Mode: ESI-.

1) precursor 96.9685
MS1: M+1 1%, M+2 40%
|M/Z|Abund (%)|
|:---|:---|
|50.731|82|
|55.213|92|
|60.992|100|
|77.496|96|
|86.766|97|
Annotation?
Reads as inorganic or metal-containing ion. A better scan would help confirm this. Elutes at 10.6 min. Energy setting: 35.

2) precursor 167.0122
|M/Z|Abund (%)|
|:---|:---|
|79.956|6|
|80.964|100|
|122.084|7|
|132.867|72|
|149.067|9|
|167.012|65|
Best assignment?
Reads as inorganic or metal-containing ion. Elutes at 10.6 min. Energy setting: 35.

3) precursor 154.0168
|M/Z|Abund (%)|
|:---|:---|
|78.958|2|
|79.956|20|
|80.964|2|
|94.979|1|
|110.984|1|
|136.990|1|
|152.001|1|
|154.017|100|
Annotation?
Reads as inorganic or metal-containing ion. Elutes at 10.7 min. Energy setting: 35.

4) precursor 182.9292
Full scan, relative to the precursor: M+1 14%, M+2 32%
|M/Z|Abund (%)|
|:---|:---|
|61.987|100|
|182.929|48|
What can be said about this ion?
Reads as inorganic or metal-containing ion. A better scan would help confirm this. Elutes at 10.7 min. Energy setting: 35.

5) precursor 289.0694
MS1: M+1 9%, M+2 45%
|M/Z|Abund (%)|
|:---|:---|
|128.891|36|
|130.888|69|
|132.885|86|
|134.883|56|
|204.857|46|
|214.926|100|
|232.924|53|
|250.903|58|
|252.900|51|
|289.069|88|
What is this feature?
Reads as inorganic or metal-containing ion. Elutes at 10.7 min. Energy setting: 35.

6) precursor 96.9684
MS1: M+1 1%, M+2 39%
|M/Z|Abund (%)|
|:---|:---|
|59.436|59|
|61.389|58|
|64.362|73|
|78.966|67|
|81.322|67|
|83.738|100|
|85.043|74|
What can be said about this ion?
Reads as inorganic or metal-containing ion. A better scan would help confirm this. Elutes at 10.7 min. Energy setting: 35.

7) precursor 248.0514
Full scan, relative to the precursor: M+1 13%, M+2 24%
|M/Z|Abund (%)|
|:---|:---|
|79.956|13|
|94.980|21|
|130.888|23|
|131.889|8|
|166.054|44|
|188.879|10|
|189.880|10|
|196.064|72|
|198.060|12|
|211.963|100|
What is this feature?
Reads as inorganic or metal-containing ion. A better scan would help confirm this. Elutes at 10.8 min. Energy setting: 35.

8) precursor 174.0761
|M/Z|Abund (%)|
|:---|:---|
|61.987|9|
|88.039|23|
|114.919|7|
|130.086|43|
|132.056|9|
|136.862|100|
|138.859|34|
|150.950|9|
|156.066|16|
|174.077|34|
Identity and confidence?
Mass differences fit H2O to 156.066, CO2 to 130.086. Elutes at 10.8 min. Energy setting: 35.

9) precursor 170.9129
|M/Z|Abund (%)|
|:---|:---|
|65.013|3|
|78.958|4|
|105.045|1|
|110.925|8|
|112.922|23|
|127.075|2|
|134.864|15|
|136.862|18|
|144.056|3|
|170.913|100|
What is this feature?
Reads as inorganic or metal-containing ion. The spectrum may be mixed. Elutes at 10.8 min. Energy setting: 35.

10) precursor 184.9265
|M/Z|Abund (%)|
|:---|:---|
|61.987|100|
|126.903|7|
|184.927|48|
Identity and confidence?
Reads as inorganic or metal-containing ion. Elutes at 10.9 min. Energy setting: 35.

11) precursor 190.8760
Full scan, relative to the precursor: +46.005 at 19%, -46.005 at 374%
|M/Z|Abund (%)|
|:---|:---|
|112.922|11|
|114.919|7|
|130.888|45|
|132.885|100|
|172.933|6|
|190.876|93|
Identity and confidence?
Reads as inorganic or metal-containing ion. Elutes at 10.9 min. Energy setting: 35.

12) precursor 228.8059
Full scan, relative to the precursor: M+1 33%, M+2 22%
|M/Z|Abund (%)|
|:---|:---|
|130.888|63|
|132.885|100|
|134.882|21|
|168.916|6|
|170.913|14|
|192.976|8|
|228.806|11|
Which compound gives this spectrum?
Reads as inorganic or metal-containing ion. Elutes at 10.9 min. Energy setting: 35.

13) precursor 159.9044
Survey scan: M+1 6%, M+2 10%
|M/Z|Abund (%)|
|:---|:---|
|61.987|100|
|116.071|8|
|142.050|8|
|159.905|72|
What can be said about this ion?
Reads as inorganic or metal-containing ion. Elutes at 10.9 min. Energy setting: 35.

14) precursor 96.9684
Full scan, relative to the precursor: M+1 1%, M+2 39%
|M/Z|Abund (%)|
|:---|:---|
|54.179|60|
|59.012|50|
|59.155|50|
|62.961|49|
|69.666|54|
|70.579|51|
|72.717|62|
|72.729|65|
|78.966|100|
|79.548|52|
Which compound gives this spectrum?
Reads as inorganic or metal-containing ion. A better scan would help confirm this. Elutes at 10.9 min. Energy setting: 35.

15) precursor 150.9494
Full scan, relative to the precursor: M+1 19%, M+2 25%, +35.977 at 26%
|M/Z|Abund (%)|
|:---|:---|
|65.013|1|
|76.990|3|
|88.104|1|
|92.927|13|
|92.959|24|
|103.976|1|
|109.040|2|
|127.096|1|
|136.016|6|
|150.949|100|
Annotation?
Reads as inorganic or metal-containing ion. Elutes at 11.0 min. Energy setting: 35.

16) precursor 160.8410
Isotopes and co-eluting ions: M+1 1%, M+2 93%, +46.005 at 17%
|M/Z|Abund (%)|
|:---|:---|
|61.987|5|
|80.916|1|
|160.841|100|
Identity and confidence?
Reads as inorganic or metal-containing ion. Elutes at 11.0 min. Energy setting: 35.

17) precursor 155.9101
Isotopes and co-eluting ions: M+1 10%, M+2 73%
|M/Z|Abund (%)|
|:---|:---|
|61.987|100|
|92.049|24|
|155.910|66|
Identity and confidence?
Reads as inorganic or metal-containing ion. Elutes at 11.0 min. Energy setting: 35.

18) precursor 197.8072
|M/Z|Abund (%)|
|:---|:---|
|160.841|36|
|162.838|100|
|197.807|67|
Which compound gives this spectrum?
Reads as inorganic or metal-containing ion. A better scan would help confirm this. Elutes at 11.0 min. Energy setting: 35.

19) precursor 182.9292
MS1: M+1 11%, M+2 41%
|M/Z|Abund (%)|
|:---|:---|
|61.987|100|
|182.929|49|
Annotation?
Reads as inorganic or metal-containing ion. A better scan would help confirm this. Elutes at 11.1 min. Energy setting: 35.

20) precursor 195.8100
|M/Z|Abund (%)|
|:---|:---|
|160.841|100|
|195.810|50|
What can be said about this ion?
Reads as inorganic or metal-containing ion. A better scan would help confirm this. Elutes at 11.1 min. Energy setting: 35.

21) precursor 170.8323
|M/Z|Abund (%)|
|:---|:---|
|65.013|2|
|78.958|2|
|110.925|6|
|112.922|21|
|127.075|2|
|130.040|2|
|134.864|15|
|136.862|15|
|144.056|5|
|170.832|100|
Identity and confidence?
Reads as inorganic or metal-containing ion. Elutes at 11.1 min. Energy setting: 35.

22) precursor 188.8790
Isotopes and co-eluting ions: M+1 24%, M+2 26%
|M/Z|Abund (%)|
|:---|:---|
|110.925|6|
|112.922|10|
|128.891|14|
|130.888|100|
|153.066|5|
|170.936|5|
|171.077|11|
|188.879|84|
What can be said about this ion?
Reads as inorganic or metal-containing ion. Elutes at 11.1 min. Energy setting: 35.

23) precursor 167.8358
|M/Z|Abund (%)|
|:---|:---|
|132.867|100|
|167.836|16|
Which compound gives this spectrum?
Reads as inorganic or metal-containing ion. A better scan would help confirm this. Elutes at 11.2 min. Energy setting: 35.

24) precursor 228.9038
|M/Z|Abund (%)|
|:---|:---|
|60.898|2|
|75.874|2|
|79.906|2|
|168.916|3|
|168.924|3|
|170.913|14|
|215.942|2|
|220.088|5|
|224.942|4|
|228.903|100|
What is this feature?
Reads as inorganic or metal-containing ion. Elutes at 11.2 min. Energy setting: 35.

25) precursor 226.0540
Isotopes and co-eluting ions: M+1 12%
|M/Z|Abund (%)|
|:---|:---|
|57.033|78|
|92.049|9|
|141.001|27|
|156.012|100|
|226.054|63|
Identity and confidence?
The ion is C10H12NO3S-. Elutes at 11.2 min. Energy setting: 35.

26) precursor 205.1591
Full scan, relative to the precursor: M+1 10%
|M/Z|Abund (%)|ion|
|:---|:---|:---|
|74.992|1||
|189.128|1|C13H17O- (CH4 lost)|
|205.159|100|C14H21O- (precursor)|
Identity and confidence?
Best ion formula, uncertain: C14H21O-. Class: Benzene and substituted derivatives. Elutes at 11.3 min. Energy setting: 35.
Structure candidates for C14H22O [M-H]-, most likely first: 2,6-Di-tert-butylphenol, CC(C)(C)c1cccc(C(C)(C)C)c1O, p=0.29; 2,4-di-tert-Butylphenol, CC(C)(C)c1ccc(O)c(C(C)(C)C)c1, p=0.09; 2,6-Di(butan-2-yl)phenol, CCC(C)c1cccc(C(C)CC)c1O, p=0.07; 2,5-Di-tert-butylphenol, CC(C)(C)c1ccc(C(C)(C)C)c(O)c1, p=0.04; not listed, p=0.51

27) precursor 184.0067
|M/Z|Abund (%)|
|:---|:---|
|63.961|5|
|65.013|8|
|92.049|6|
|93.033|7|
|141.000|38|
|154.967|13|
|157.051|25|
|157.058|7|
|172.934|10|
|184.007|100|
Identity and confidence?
Mass differences fit HNCO to 141.000. Elutes at 11.3 min. Energy setting: 35.

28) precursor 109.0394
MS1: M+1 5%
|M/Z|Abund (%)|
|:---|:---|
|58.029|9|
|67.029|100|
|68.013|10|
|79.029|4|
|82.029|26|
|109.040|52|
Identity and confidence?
Mass differences fit HCN to 82.029, C2H2O to 67.029. Elutes at 11.3 min. Energy setting: 35.

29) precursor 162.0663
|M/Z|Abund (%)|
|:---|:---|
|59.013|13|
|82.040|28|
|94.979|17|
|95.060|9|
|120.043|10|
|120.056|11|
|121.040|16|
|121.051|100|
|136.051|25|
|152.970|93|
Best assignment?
Mass differences fit C2H2O to 120.056. Low-mass fragments fit 121.051 C4H9O4-. Elutes at 11.3 min. Energy setting: 35.

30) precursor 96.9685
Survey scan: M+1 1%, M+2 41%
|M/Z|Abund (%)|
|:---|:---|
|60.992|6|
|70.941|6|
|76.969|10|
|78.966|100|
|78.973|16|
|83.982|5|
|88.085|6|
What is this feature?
Reads as inorganic or metal-containing ion. Elutes at 11.3 min. Energy setting: 35.

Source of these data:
Mass spectrometer: Q Exactive
Preparation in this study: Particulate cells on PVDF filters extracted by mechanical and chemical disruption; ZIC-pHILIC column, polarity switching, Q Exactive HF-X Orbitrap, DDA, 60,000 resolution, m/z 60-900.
Run details: latitude and longitude as deposited: 48.15 N, 123.01 W; treatment: 13C7,15N-labelled homarine; time: 0 hours; dose: 90 nM; method: HILIC negative mode DDA; setting: Puget Sound seawater, 8 m depth, summer; material: marine particulate matter on filter
Study: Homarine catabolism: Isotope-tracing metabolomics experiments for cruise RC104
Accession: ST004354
